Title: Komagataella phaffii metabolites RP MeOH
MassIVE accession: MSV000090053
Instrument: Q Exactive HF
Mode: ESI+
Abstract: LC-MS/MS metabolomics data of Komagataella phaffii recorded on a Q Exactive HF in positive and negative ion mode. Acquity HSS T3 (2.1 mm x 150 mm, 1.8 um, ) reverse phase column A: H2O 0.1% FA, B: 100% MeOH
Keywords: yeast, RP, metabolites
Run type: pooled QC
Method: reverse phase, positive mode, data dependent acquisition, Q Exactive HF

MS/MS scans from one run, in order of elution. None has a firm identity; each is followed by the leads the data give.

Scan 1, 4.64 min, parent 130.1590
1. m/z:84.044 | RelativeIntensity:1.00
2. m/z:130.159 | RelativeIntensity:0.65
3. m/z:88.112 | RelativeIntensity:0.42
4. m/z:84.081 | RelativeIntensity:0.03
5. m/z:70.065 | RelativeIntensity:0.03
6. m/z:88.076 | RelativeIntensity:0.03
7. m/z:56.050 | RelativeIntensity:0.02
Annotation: Ion formula C8H20N+; adduct and structure open.

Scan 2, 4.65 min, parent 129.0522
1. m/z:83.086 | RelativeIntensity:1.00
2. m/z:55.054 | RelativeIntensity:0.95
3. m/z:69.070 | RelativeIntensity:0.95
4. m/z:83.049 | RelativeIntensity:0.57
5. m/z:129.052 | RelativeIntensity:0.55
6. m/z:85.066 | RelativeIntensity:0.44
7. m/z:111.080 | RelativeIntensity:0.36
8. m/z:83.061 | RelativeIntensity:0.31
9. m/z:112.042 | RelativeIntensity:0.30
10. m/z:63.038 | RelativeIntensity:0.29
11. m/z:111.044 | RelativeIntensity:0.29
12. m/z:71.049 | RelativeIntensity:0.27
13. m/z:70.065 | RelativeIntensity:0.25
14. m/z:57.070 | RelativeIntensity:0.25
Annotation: By mass alone: 83.061 C4H7N2+, 57.070 C4H9+.

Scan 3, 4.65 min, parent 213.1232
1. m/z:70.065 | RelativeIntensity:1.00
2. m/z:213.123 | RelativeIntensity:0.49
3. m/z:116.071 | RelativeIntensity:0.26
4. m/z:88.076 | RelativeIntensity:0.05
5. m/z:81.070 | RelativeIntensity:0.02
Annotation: [M+H]+ of C10H16N2O3; a weak lead is Pro-Pro, O=C(O)C1CCCN1C(=O)C1CCCN1 or something close to it. Likely class: Carboxylic acids and derivatives. Confidence 0.57.
Annotated peaks: 213.123: C10H17N2O3+ (precursor); 116.071: C5H10NO2+ (C5H7NO lost); 88.076: C4H10NO+ (C6H7NO2 lost); 70.065: C4H8N+ (C6H9NO3 lost)
Structure candidates for C10H16N2O3 [M+H]+, most likely first: Pro-Pro, O=C(O)C1CCCN1C(=O)C1CCCN1 57%; something else 43%

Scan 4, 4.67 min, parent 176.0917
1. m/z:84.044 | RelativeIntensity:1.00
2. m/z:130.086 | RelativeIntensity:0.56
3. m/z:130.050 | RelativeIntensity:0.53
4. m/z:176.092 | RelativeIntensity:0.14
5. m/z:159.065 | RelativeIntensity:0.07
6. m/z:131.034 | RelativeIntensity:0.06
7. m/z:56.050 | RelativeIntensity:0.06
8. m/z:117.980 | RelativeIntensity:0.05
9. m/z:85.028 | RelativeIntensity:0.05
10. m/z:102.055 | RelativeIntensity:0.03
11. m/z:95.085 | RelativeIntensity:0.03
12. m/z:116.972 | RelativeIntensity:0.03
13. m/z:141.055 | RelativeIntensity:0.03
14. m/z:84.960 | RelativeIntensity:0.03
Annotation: Likely Poly(gamma-ethyl L-glutamate), CCOC(=O)CCC(N)C(=O)O (C7H13NO4, [M+H]+). Likely class: Carboxylic acids and derivatives. Confidence 0.77.
Annotated peaks: 176.092: C7H14NO4+ (precursor); 159.065: C7H11O4+ (NH3 lost); 131.034: C5H7O4+ (C2H7N lost); 130.086: C6H12NO2+ (CH2O2 lost); 130.050: C5H8NO3+ (C2H6O lost); 85.028: C4H5O2+ (C3H9NO2 lost); 84.044: C4H6NO+ (C3H8O3 lost); 56.050: C3H6N+ (C4H8O4 lost)
Structure candidates for C7H13NO4 [M+H]+, most likely first: Poly(gamma-ethyl L-glutamate), CCOC(=O)CCC(N)C(=O)O 77%; something else 23%

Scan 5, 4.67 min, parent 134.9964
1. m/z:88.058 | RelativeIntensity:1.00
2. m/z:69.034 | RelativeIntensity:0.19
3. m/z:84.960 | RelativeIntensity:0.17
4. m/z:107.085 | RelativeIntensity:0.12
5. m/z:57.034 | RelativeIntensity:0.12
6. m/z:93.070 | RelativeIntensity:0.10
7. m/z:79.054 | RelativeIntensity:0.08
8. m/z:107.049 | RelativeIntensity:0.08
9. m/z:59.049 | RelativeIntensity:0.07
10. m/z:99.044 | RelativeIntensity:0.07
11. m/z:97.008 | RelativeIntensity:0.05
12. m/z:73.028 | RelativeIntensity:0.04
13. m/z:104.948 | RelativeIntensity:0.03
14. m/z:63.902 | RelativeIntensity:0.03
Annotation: Unassigned.

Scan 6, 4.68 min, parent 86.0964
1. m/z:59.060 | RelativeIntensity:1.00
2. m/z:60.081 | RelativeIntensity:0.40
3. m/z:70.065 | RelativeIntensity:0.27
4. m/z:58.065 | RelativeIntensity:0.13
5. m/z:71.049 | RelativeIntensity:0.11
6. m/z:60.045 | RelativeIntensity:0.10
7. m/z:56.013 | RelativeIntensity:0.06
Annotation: Ion formula C5H12N+; adduct and structure open. Possibly formed in the source. Much of the strong signal is not assigned to this ion.

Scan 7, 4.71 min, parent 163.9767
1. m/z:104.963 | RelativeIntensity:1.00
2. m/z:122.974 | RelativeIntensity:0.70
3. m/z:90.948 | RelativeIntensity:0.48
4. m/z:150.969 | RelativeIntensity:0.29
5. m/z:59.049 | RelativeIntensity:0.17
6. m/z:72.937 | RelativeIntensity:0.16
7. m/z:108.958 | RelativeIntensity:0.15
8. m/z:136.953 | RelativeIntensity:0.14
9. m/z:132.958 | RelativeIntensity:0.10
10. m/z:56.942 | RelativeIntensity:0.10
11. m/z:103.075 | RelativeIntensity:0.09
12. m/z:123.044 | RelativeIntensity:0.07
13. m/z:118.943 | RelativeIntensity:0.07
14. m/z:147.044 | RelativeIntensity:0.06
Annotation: Reads as inorganic or metal-containing ion. Confidence 0.80.

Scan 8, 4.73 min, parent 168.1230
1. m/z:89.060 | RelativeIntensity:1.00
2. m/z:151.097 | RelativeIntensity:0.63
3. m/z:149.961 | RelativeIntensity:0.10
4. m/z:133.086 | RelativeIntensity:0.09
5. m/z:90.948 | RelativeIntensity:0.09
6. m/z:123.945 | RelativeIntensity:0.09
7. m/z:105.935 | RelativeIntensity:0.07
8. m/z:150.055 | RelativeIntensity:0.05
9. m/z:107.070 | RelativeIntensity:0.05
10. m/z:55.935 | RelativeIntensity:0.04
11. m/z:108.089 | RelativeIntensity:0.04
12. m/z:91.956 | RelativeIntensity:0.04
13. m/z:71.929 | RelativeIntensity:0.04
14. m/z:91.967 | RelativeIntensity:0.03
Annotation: [M+NH4]+ of C6H14O4; a weak lead is Triethylene glycol, OCCOCCOCCO or something close to it. Likely class: Organooxygen compounds. Confidence 0.52.
Annotated peaks: 151.097: C6H15O4+ (NH3 lost); 133.086: C6H13O3+ (H2O + NH3 lost); 107.070: C4H11O3+ (C2H7NO lost); 89.060: C4H9O2+ (C2H9NO2 lost)
Structure candidates for C6H14O4 [M+NH4]+, most likely first: Triethylene glycol, OCCOCCOCCO 49%; something else 51%

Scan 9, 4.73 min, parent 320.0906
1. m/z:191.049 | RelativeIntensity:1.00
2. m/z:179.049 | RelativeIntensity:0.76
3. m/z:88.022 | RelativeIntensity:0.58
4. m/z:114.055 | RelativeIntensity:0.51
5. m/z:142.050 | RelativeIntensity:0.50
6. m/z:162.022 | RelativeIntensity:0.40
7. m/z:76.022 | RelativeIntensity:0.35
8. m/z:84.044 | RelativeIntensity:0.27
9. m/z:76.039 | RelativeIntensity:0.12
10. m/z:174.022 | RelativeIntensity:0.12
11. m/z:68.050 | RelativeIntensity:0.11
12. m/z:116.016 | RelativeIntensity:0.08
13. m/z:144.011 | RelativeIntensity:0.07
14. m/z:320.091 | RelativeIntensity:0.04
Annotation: Likely formula C11H17N3O6S ([M+H]+, ion C11H18N3O6S+). Likely class: Carboxylic acids and derivatives. Confidence 0.86.
Annotated peaks: 320.091: C11H18N3O6S+ (precursor); 191.049: C6H11N2O3S+ (C5H7NO3 lost); 179.049: C5H11N2O3S+ (C6H7NO3 lost); 174.022: C6H8NO3S+ (C5H10N2O3 lost); 162.022: C5H8NO3S+ (C6H10N2O3 lost); 144.011: C5H6NO2S+ (C6H12N2O4 lost); 142.050: C6H8NO3+ (C5H10N2O3S lost); 116.016: C4H6NOS+; 114.055: C5H8NO2+; 88.022: C3H6NS+; 84.044: C4H6NO+; 76.039: C2H6NO2+; 76.022: C2H6NS+; 68.050: C4H6N+
Structure candidates for C11H17N3O6S [M+H]+, most likely first: NC(CSCN1C(=O)CCC1C(=O)O)C(=O)NCC(=O)O 19%; something else 81%

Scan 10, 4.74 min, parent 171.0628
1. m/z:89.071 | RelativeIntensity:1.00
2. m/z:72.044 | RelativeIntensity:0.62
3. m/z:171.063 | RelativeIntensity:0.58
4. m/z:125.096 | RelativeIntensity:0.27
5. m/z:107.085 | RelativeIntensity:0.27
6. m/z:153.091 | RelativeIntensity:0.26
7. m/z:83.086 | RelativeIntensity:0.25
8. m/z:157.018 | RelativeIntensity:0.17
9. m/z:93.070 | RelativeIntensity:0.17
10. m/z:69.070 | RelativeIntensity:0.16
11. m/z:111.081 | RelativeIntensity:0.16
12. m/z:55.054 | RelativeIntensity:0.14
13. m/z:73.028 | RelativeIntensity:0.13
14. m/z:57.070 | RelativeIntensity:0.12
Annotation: Likely formula C6H12O4 ([M+Na]+, ion C6H12NaO4+).

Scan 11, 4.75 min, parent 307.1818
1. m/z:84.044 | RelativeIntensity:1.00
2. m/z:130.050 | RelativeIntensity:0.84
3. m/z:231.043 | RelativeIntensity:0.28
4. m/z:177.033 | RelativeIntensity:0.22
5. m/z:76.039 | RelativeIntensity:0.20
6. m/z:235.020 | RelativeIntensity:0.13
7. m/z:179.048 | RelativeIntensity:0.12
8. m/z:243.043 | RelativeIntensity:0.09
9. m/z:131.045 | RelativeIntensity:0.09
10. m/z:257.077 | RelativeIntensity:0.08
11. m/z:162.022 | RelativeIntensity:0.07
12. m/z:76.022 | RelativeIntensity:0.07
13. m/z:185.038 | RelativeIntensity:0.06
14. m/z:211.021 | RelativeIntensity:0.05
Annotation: By mass alone: 130.050 C5H8NO3+, 84.044 C4H6NO+, 76.039 C2H6NO2+. Often a marker: 84.044 (glutamate or glutamine fragment); isomers are possible.

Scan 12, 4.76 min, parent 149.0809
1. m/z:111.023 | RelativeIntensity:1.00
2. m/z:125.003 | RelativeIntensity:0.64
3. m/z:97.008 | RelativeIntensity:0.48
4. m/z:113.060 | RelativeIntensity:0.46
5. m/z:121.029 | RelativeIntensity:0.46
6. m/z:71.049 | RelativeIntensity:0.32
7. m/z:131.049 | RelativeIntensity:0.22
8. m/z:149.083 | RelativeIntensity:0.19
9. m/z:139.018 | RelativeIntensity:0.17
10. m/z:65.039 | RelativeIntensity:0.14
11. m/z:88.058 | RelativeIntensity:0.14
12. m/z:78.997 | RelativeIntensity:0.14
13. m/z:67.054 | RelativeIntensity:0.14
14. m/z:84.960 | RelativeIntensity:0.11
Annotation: Likely formula C6H12O4 ([M+H]+, ion C6H13O4+).

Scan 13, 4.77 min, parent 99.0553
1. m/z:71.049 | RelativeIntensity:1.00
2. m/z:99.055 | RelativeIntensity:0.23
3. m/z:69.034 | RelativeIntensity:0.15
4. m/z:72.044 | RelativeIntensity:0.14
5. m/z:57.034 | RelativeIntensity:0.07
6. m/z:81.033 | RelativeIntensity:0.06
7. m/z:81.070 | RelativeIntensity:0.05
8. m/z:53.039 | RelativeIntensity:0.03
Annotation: Likely formula C4H6N2O ([M+H]+, ion C4H7N2O+).

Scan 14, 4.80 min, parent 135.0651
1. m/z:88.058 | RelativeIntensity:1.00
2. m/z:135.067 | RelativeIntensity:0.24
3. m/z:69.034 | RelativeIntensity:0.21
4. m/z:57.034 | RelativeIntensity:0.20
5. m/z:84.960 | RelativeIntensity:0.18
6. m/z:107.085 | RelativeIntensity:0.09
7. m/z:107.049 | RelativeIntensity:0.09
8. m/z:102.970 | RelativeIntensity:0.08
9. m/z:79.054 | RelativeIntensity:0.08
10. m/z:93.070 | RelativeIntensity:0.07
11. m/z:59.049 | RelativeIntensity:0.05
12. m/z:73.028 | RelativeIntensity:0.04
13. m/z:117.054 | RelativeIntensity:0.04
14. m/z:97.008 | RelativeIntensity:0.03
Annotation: Likely formula C5H10O4 ([M+H]+, ion C5H11O4+).

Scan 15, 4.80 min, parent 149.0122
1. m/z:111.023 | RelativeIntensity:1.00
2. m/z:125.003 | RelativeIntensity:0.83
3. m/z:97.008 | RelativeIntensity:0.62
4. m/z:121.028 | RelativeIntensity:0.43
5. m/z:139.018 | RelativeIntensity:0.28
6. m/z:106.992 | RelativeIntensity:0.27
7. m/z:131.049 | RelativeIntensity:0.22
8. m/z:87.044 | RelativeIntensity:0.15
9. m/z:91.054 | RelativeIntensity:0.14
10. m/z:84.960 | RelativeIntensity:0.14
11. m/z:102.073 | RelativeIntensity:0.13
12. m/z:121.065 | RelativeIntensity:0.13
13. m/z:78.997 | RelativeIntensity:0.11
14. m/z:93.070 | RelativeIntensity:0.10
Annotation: By mass alone: 87.044 C4H7O2+.

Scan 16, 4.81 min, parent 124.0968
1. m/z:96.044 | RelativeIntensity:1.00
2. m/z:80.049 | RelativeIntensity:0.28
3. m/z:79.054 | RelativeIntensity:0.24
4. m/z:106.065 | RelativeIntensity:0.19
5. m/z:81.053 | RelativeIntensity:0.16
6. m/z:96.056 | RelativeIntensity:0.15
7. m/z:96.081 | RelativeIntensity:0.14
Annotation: No annotation.

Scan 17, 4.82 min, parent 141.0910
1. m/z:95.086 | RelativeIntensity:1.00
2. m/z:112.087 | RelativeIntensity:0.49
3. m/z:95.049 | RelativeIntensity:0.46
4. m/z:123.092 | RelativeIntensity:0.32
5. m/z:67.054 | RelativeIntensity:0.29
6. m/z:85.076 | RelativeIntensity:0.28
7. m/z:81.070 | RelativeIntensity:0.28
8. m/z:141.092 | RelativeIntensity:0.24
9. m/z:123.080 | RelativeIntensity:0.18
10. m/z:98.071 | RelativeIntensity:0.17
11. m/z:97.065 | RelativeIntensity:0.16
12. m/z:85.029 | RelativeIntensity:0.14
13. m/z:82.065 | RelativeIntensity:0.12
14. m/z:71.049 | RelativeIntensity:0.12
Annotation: Likely formula C8H12O2 ([M+H]+, ion C8H13O2+). Confidence 0.80.
Annotated peaks: 141.092: C8H13O2+ (precursor); 123.080: C8H11O+ (H2O lost); 97.065: C6H9O+ (C2H4O lost); 95.086: C7H11+ (CH2O2 lost); 95.049: C6H7O+ (C2H6O lost); 85.029: C4H5O2+ (C4H8 lost); 81.070: C6H9+ (C2H4O2 lost); 71.049: C4H7O+ (C4H6O lost); 67.054: C5H7+ (C3H6O2 lost)

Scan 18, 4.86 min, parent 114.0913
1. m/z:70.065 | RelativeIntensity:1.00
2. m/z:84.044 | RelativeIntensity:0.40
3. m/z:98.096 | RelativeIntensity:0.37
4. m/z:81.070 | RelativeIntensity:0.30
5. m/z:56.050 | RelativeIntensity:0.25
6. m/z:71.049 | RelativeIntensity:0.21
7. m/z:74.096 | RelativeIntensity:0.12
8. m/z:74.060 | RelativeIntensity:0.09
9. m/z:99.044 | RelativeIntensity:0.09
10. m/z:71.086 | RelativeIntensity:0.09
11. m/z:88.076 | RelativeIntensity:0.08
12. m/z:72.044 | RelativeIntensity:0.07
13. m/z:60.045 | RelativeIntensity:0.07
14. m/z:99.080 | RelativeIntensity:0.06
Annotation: Likely formula C6H11NO ([M+H]+, ion C6H12NO+). Confidence 0.79.
Annotated peaks: 88.076: C4H10NO+ (C2H2 lost); 84.044: C4H6NO+ (C2H6 lost); 74.060: C3H8NO+ (C3H4 lost); 72.044: C3H6NO+ (C3H6 lost); 71.086: C5H11+ (HNCO lost); 71.049: C4H7O+ (C2H5N lost); 70.065: C4H8N+ (C2H4O lost); 60.045: C2H6NO+ (C4H6 lost); 56.050: C3H6N+ (C3H6O lost)

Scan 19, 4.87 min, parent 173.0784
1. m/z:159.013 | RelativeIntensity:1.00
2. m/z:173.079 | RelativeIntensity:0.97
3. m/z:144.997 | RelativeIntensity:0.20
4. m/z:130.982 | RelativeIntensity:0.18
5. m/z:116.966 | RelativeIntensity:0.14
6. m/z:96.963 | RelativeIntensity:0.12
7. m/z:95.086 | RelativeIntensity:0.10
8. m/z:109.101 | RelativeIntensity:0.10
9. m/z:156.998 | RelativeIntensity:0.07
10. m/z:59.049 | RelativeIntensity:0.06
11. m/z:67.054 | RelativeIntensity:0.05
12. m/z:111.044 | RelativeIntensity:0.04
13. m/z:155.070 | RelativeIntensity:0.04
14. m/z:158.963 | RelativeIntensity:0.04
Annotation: Ion formula C6H14NaO4+; adduct and structure open. This ion alone may not settle the call. Much of the strong signal is not assigned to this ion.

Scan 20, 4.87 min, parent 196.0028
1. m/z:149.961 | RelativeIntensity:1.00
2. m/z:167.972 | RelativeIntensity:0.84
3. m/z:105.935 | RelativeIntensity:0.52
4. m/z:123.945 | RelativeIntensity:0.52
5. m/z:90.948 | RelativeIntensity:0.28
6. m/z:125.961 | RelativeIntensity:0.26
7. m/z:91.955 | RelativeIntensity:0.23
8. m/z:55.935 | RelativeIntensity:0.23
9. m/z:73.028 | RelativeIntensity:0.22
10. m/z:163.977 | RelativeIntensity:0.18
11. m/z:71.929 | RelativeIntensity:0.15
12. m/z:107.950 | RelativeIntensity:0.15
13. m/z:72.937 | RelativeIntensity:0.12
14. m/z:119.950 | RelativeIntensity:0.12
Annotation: Reads as inorganic or metal-containing ion. Confidence 0.80.

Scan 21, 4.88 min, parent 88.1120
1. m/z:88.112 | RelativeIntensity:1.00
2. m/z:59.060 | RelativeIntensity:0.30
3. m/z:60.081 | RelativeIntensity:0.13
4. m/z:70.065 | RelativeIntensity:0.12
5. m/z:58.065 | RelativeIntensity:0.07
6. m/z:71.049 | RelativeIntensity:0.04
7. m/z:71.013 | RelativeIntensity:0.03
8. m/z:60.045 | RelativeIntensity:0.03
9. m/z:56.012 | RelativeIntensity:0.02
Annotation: Likely formula C5H13N ([M+H]+, ion C5H14N+).

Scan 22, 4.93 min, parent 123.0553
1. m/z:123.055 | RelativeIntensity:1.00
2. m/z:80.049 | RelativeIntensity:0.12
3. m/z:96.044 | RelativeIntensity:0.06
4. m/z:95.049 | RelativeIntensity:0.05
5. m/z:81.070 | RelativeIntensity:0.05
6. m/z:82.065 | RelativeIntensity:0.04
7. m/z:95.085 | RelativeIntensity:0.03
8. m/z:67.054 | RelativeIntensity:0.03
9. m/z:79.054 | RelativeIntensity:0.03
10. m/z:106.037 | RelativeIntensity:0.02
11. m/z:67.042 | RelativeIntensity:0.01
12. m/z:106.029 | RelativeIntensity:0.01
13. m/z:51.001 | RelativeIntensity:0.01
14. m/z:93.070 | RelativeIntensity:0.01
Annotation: [M+H]+ of C6H6N2O; probably Nicotinamide, NC(=O)c1cccnc1 or a near isomer. Confidence 0.73.
Annotated peaks: 123.055: C6H7N2O+ (precursor); 106.029: C6H4NO+ (NH3 lost); 96.044: C5H6NO+ (HCN lost); 80.049: C5H6N+ (HNCO lost); 67.054: C5H7+ (CN2O lost)
Structure candidates for C6H6N2O [M+H]+, most likely first: Nicotinamide, NC(=O)c1cccnc1 40%; something else 60%

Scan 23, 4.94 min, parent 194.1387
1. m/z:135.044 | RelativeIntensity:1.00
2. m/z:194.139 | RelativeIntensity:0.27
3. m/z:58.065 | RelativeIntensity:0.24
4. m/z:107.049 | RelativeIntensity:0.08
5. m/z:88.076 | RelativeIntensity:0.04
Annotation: By mass alone: 58.065 C3H8N+.

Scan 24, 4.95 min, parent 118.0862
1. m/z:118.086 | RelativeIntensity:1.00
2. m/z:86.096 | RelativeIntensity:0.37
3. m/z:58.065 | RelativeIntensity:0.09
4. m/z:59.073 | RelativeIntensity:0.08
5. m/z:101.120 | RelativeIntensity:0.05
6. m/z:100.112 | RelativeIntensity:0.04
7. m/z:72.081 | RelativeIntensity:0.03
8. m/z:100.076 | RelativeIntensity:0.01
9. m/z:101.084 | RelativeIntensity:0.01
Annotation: Ion formula C5H12NO2+; adduct and structure open.

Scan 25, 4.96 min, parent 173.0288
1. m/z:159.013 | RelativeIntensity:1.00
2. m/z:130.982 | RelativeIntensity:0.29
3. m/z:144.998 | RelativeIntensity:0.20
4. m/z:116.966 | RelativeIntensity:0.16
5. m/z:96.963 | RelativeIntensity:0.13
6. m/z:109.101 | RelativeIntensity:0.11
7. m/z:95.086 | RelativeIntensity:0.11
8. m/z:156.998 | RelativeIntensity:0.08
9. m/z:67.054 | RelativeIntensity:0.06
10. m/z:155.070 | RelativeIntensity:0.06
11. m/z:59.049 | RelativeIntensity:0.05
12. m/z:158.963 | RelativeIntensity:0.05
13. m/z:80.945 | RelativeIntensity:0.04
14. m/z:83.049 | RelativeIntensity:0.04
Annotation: Likely magnesium adduct ion: MgC4H6N4ONa+. Confidence 0.83.

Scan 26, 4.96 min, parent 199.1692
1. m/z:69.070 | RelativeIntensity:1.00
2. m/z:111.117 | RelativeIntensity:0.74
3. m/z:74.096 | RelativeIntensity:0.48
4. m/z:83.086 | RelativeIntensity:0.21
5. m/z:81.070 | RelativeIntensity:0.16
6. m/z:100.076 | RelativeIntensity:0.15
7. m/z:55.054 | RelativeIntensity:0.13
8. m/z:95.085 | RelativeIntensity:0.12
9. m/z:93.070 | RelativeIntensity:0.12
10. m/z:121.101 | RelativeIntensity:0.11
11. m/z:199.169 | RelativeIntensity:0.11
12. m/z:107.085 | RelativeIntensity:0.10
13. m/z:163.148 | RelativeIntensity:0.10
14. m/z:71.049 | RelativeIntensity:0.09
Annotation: Likely formula C12H22O2 ([M+H]+, ion C12H23O2+). Confidence 0.86.
Annotated peaks: 199.169: C12H23O2+ (precursor); 163.148: C12H19+ (2 H2O lost); 121.101: C9H13+ (C3H10O2 lost); 111.117: C8H15+ (C4H8O2 lost); 107.085: C8H11+ (C4H12O2 lost); 95.085: C7H11+ (C5H12O2 lost); 93.070: C7H9+ (C5H14O2 lost); 83.086: C6H11+ (C6H12O2 lost); 81.070: C6H9+ (C6H14O2 lost); 71.049: C4H7O+ (C8H16O lost); 69.070: C5H9+ (C7H14O2 lost); 55.054: C4H7+ (C8H16O2 lost)

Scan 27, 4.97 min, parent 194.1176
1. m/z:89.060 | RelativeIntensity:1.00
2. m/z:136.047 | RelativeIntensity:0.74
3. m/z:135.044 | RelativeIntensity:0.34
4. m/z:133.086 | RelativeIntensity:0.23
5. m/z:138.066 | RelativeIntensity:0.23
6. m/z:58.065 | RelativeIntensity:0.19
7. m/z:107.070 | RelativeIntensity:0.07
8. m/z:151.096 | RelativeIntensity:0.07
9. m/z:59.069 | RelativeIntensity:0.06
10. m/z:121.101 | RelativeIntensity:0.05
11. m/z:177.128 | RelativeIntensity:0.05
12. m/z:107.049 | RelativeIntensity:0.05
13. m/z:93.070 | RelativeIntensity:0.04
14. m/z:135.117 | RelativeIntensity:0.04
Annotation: Likely formula C11H15NO2 ([M+H]+, ion C11H16NO2+). Confidence 0.78.
Annotated peaks: 135.044: C8H7O2+ (C3H9N lost); 121.101: C9H13+ (C2H3NO2 lost); 107.049: C7H7O+ (C4H9NO lost); 93.070: C7H9+ (C4H7NO2 lost); 58.065: C3H8N+ (C8H8O2 lost)

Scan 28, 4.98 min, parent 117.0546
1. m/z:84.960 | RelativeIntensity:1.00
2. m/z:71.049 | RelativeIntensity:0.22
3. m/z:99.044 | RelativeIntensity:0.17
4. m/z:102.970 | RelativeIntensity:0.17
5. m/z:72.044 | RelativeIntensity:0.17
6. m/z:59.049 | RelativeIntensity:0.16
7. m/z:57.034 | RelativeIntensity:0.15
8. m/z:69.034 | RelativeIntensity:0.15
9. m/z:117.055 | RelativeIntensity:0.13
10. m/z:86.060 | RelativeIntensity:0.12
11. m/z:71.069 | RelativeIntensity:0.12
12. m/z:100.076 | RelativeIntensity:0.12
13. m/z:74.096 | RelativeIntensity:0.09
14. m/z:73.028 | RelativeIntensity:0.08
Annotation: Likely formula C5H8O3 ([M+H]+, ion C5H9O3+). Much of the strong signal is not assigned to this ion.

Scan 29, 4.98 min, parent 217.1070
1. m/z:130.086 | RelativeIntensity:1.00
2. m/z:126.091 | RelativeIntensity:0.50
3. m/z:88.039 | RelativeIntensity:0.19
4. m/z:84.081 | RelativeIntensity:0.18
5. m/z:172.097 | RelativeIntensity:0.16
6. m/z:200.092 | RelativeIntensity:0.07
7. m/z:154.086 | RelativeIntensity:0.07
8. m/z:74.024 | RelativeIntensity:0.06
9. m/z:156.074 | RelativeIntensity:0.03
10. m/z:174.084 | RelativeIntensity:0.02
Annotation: By mass alone: 172.097 C8H14NO3+, 154.086 C8H12NO2+, 126.091 C7H12NO+, 84.081 C5H10N+. Often a marker: 84.081 (lysine or pipecolate immonium); isomers are possible.
